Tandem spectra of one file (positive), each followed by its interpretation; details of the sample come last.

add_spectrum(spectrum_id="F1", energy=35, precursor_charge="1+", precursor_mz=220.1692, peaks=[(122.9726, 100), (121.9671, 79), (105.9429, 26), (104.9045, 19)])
Ion formula C14H22NO+; adduct and structure open. A better scan would help confirm this. Some main peaks are unassigned, so the spectrum may be mixed. RT = 76.7 min

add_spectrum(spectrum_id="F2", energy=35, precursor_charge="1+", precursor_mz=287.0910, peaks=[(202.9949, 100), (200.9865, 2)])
Ion formula C16H15O5+; adduct and structure open. A better scan would help confirm this. Some main peaks are unassigned, so the spectrum may be mixed. RT = 77.1 min

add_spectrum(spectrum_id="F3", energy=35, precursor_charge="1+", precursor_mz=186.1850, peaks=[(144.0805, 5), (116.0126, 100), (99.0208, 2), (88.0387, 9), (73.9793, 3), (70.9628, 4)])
Ion formula C11H24NO+; adduct and structure open. A better scan would help confirm this. Some main peaks are unassigned, so the spectrum may be mixed. RT = 77.0 min

add_spectrum(spectrum_id="F4", energy=35, precursor_charge="1+", precursor_mz=439.3309, peaks=[(421.2151, 8), (393.1687, 2), (379.1602, 2), (220.0988, 100, "C15H12N2+•")])
[2M+H]+ of C14H21NO; a weak lead is Phenylethylamide 219.2, CCCCCC(=O)NCCc1ccccc1 or something close to it. This ion alone may not settle the call. RT = 76.8 min

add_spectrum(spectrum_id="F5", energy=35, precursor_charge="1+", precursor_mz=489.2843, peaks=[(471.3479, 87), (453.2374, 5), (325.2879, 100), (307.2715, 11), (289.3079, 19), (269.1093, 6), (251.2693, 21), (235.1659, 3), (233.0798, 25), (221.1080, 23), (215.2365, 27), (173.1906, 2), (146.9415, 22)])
Ion formula probably C28H41O7+. A better scan would help confirm this. Some main peaks are unassigned, so the spectrum may be mixed. RT = 77.1 min

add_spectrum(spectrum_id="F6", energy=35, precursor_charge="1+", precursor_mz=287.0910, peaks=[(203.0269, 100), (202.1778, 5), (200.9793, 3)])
Ion formula C16H15O5+; adduct and structure open. A better scan would help confirm this. Some main peaks are unassigned, so the spectrum may be mixed. RT = 77.1 min

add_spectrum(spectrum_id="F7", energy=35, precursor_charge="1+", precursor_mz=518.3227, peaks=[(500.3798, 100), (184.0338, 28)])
Ion formula C26H49NO7P+; adduct and structure open. A better scan would help confirm this. Some main peaks are unassigned, so the spectrum may be mixed. RT = 76.8 min

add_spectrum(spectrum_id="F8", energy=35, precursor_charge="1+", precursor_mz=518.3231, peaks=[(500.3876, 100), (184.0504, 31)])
Ion formula C26H49NO7P+; adduct and structure open. A better scan would help confirm this. Some main peaks are unassigned, so the spectrum may be mixed. RT = 76.8 min

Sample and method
Listed for the study as a whole: Petroselinum crispum, blank sample
Instrument: LTQ-FT (Thermo Fisher Scientific)
This injection: treatment: greenhouse grown; cultivar: Paramount; organism: Petroselinum crispum
Project: LC-MS analysis of parsley
